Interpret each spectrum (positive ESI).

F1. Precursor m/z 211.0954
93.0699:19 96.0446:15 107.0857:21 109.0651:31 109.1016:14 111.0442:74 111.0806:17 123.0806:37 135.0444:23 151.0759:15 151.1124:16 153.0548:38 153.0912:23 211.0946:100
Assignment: Fragments with one fitting formula: 153.0548 C8H9O3+, 111.0442 C6H7O2+, 109.0651 C7H9O+, 107.0857 C8H11+, 93.0699 C7H9+. Eluted at 1.3 min.

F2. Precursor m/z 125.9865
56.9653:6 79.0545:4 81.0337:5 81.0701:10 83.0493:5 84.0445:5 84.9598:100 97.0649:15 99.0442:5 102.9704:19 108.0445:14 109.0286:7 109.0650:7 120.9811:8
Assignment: Reads as calcium adduct ion (CaC3H4NO2+). Eluted at 1.3 min.

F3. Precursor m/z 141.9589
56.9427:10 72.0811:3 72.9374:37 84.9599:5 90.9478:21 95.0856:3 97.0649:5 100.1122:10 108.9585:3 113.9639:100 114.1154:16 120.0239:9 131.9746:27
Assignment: Reads as inorganic or metal-containing ion. Eluted at 1.5 min.

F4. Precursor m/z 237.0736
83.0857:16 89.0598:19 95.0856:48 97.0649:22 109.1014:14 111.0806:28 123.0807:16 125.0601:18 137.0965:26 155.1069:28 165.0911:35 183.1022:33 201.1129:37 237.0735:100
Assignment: Assigned ions: 111.0806 C7H11O+, 97.0649 C6H9O+, 95.0856 C7H11+. Best ion formula, uncertain: C10H14NaO5+. Eluted at 1.4 min.

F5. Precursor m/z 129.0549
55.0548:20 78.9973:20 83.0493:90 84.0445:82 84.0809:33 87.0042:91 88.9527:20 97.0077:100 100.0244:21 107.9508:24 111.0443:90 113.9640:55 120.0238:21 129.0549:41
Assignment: Mass differences fit H2O to 111.0443, CH2O2 to 83.0493, C2H2O3 to 55.0548. Fragments with one fitting formula: 111.0443 C6H7O2+, 84.0445 C4H6NO+, 83.0493 C5H7O+, 55.0548 C4H7+. Possible markers: 84.0445 (glutamate or glutamine fragment). Eluted at 1.3 min.

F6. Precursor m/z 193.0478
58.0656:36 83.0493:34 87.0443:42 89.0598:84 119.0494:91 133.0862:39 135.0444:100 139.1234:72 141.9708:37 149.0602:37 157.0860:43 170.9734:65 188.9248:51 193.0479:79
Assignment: Composition C8H10NaO4+; not identified further. This ion alone may not settle the call. Eluted at 1.4 min.

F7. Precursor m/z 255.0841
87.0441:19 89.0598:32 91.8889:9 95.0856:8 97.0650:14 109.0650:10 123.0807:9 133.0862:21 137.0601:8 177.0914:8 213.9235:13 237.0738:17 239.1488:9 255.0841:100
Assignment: Main product ions: 133.0862 C6H13O3+, 89.0598 C4H9O2+, 87.0441 C4H7O2+. Best ion formula, uncertain: C10H16NaO6+. Eluted at 1.4 min.

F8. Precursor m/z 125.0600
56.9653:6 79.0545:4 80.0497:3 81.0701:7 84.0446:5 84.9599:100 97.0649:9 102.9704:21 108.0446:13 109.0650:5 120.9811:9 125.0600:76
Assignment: Best ion formula, uncertain: C7H9O2+. May be an in-source fragment. Some main peaks are unassigned, so the spectrum may be mixed. Eluted at 1.5 min.

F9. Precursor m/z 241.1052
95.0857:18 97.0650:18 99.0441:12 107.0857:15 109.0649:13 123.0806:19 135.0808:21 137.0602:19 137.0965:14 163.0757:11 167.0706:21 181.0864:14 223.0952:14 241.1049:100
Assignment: Ion C10H18NaO5+, likely [M+Na]+ of C10H18O5; structure open. This ion alone may not settle the call. Eluted at 1.4 min.

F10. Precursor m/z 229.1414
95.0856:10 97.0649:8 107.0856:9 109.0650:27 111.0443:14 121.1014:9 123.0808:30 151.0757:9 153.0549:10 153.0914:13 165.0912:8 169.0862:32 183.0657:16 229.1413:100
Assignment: Fragments with one fitting formula: 153.0914 C9H13O2+. Eluted at 1.5 min.

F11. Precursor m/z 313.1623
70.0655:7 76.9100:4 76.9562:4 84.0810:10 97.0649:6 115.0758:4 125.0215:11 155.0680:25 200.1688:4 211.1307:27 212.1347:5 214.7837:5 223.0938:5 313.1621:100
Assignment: Fragments with one fitting formula: 115.0758 C6H11O2+, 97.0649 C6H9O+, 84.0810 C5H10N+, 70.0655 C4H8N+. Possible markers: 84.0810 (lysine or pipecolate immonium), 70.0655 (proline immonium). Eluted at 1.4 min.

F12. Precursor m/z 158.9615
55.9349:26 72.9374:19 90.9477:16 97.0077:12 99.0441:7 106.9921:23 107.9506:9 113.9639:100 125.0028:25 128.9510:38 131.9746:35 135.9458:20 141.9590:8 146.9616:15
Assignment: Reads as inorganic or metal-containing ion. Eluted at 1.4 min.

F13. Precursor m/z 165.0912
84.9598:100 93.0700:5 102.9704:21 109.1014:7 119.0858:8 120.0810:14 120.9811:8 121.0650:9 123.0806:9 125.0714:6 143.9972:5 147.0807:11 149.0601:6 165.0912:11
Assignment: Mass differences fit H2O to 147.0807. Fragments with one fitting formula: 125.0714 C6H9N2O+, 121.0650 C8H9O+, 120.0810 C8H10N+, 119.0858 C9H11+, 109.1014 C8H13+. Eluted at 1.4 min.

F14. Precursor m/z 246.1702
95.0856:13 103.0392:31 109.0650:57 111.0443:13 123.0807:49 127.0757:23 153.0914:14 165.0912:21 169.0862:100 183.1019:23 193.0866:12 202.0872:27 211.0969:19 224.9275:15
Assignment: Fragment formulas: 183.1019 C10H15O3+, 169.0862 C9H13O3+, 109.0650 C7H9O+, 103.0392 C4H7O3+. Ion C12H24NO4+, likely [M+NH4]+ of C12H20O4; structure open. Eluted at 1.5 min.

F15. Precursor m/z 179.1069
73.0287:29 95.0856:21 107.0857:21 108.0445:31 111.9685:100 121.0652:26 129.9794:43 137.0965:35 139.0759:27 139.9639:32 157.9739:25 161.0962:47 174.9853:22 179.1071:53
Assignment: Mass differences fit H2O to 161.0962. Fragments with one fitting formula: 139.0759 C8H11O2+, 121.0652 C8H9O+, 108.0445 C6H6NO+, 95.0856 C7H11+, 73.0287 C3H5O2+. Eluted at 1.4 min.

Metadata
Source: Mus musculus
Acquired on: Q Exactive
Sample metadata: material: feces; treatment: mono-colonized with Bacteroides uniformis
Study: Mono-Colonized GF Reporter Mice
